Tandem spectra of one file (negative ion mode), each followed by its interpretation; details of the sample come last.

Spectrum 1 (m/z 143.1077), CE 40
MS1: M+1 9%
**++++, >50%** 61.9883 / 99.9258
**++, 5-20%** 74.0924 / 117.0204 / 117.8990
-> Ion formula probably C8H15O2-. Some main peaks are unassigned, so the spectrum may be mixed. RT = 32 s

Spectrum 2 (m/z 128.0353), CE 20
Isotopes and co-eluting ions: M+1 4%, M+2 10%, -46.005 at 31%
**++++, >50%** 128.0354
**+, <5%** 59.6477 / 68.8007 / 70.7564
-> Composition C5H6NO3-; not identified further. This scan alone may not settle the call. RT = 33 s

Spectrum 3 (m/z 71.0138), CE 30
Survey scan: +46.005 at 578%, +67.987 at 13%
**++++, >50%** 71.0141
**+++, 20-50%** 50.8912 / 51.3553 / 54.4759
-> Ion formula probably C3H3O2-. May be an in-source fragment. Some main peaks are unassigned, so the spectrum may be mixed. RT = 35 s

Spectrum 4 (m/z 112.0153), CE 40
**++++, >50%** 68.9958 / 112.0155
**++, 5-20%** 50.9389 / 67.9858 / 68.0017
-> Ion formula probably C3H2N3O2-. The spectrum may be mixed. RT = 37 s

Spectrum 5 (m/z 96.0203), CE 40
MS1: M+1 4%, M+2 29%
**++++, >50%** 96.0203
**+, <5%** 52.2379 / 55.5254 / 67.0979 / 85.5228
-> Ion formula probably C3H2N3O-. This scan alone may not settle the call. RT = 38 s

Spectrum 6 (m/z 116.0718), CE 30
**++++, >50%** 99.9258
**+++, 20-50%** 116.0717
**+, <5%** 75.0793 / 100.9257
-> Ion formula probably C5H10NO2-. The spectrum may be mixed. RT = 40 s

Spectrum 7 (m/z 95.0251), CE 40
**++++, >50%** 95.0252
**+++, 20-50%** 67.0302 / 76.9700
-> C4H3N2O-; most likely C4H4N2O as [M-H]-. No structure assigned. The spectrum may be mixed. RT = 40 s

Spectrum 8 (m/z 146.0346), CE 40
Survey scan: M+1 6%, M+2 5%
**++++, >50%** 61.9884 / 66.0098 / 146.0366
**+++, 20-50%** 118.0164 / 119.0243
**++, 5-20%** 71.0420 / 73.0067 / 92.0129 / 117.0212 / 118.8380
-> Ion formula probably C7H4N3O-. (p = 0.68). RT = 42 s

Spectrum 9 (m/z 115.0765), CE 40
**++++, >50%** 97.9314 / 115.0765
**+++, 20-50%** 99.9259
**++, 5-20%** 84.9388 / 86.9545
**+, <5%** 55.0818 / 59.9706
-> Ion formula probably C6H11O2-. The spectrum may be mixed. RT = 45 s

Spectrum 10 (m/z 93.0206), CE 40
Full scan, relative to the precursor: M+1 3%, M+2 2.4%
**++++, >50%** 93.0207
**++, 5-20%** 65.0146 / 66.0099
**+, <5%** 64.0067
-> C3HN4-; most likely C3H2N4 as [M-H]-. No structure assigned. RT = 46 s

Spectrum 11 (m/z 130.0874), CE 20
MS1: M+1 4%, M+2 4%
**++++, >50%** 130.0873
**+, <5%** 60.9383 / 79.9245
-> Composition C6H12NO2-; not identified further. This scan alone may not settle the call. RT = 46 s

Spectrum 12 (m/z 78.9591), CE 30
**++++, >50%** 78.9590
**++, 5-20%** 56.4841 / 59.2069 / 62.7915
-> Ion formula probably O3P-. May be an in-source fragment. The spectrum may be mixed. RT = 46 s

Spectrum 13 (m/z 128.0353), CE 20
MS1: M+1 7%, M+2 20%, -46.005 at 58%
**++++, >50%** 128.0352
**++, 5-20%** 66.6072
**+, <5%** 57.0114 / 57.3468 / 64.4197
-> Composition C5H6NO3-; not identified further. This scan alone may not settle the call. RT = 49 s

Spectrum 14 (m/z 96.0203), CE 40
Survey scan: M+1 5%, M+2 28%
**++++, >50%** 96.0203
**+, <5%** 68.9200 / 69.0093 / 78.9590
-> C3H2N3O-; most likely C3H3N3O as [M-H]-. No structure assigned. RT = 50 s

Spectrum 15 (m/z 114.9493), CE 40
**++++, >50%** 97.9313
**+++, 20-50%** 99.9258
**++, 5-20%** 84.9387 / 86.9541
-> Reads as inorganic or metal-containing ion. (p = 0.80) The spectrum may be mixed. RT = 50 s

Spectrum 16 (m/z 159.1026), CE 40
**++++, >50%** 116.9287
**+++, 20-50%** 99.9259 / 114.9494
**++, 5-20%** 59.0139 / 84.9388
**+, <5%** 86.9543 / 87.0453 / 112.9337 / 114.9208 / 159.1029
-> C8H15O3-; most likely C8H16O3 as [M-H]-. No structure assigned. Some main peaks are unassigned, so the spectrum may be mixed. The spectrum may be mixed. RT = 51 s

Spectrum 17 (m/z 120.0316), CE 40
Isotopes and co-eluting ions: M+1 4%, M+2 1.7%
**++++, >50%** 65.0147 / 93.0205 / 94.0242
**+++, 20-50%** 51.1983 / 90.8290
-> C4H2N5-; most likely C4H3N5 as [M-H]-. No structure assigned. Some main peaks are unassigned, so the spectrum may be mixed. RT = 52 s

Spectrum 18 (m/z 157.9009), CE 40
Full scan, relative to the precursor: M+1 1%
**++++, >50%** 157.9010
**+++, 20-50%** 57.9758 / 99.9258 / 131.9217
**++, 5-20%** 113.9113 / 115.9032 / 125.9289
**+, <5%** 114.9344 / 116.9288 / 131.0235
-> Reads as inorganic or metal-containing ion. (p = 0.80). RT = 53 s

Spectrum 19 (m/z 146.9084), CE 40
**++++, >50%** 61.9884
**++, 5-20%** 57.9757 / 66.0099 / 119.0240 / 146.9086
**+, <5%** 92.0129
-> Reads as inorganic or metal-containing ion. (p = 0.80) The spectrum may be mixed. RT = 53 s

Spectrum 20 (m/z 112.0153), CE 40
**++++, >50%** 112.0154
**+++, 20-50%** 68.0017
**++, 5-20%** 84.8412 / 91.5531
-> C3H2N3O2-; most likely C3H3N3O2 as [M-H]-. No structure assigned. This scan alone may not settle the call. (p = 0.71) The spectrum may be mixed. RT = 54 s.
Fragment ions: 68.0017 C2N2O-•; 112.0154 C3H2N3O2- precursor
Candidates for C3H3N3O2 [M-H]-, with the chance of each: Nitroimidazole, O=[N+]([O-])c1ncc[nH]1 (28%); something else (72%)

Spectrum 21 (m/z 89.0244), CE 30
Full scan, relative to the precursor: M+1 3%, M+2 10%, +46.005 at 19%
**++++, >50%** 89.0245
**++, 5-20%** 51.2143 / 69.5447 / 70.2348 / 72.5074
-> Ion formula probably C3H5O3-. This scan alone may not settle the call. RT = 54 s

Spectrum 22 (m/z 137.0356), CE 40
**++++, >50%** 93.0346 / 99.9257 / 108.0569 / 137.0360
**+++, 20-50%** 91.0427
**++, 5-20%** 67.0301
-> C6H5N2O2-; most likely C6H6N2O2 as [M-H]-. No structure assigned. The spectrum may be mixed. RT = 54 s

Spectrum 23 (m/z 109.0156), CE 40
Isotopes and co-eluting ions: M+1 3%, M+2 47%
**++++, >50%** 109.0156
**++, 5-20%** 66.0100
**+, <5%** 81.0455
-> C3HN4O-; most likely C3H2N4O as [M-H]-. No structure assigned. (p = 0.83). RT = 56 s

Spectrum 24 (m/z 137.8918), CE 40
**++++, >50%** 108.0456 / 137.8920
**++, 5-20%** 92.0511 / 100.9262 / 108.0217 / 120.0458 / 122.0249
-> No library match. No confident formula. The spectrum may be mixed. RT = 58 s

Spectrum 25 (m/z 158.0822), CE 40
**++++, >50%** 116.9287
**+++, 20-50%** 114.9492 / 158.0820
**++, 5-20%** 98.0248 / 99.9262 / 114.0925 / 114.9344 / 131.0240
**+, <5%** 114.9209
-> Ion formula probably C7H12NO3-. This spectrum alone may not be enough to confirm it. Some main peaks are unassigned, so the spectrum may be mixed. RT = 59 s

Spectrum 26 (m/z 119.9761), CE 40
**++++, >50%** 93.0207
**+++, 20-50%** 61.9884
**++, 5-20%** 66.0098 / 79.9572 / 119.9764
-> Ion formula probably C2H2NO3S-. This spectrum alone may not be enough to confirm it. The spectrum may be mixed. RT = 63 s

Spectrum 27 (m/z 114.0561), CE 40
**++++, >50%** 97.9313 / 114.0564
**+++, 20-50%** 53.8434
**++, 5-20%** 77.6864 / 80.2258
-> Ion formula probably C5H8NO2-. This scan alone may not settle the call. Some main peaks are unassigned, so the spectrum may be mixed. RT = 63 s

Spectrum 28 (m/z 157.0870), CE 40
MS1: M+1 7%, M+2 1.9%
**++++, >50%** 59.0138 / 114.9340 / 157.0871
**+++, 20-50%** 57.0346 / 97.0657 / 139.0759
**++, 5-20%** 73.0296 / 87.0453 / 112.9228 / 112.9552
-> Composition C8H13O3-; not identified further. (p = 0.95). RT = 63 s.
Fragment ions: 57.0346 C3H5O-; 59.0138 C2H3O2- (C6H10O lost); 73.0296 C3H5O2- (C5H8O lost); 87.0453 C4H7O2- (C4H6O lost); 97.0657 C6H9O- (C2H4O2 lost); 139.0759 C8H11O2- (H2O lost); 157.0871 C8H13O3- precursor

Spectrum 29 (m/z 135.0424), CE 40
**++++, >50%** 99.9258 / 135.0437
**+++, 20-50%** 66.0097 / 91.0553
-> Ion formula probably C4H3N6-. The spectrum may be mixed. RT = 64 s

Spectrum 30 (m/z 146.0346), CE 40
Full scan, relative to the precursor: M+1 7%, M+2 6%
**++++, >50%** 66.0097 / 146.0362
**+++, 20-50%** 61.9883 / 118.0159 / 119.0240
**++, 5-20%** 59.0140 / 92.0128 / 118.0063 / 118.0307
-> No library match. No confident formula. Neutral losses: HCN to 119.0240. RT = 64 s

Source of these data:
MS platform: Thermo Orbitrap Exploris 120
Preparation in this study: Cells extracted with cold 80% methanol, sonicated, dried under nitrogen and reconstituted. HILIC ( Atlantis Premier BEH Z-HILIC) on Orbitrap Exploris 120, negative ESI, m/z 70-1050, MS2 HCD.
Run type: pooled QC
This injection: material: Colon; chromatography: HILIC; Atlantis Premier BEH Z-HILIC Column (2.1 × 100 mm, 1.7 μm)
Dataset: Metabolic Flux Analysis of Glycolysis and the Pentose Phosphate Pathway Using U-¹³C-Glucose Stable Isotope Tracing in WT type and TIGAR-knockout HIEC-6 cells
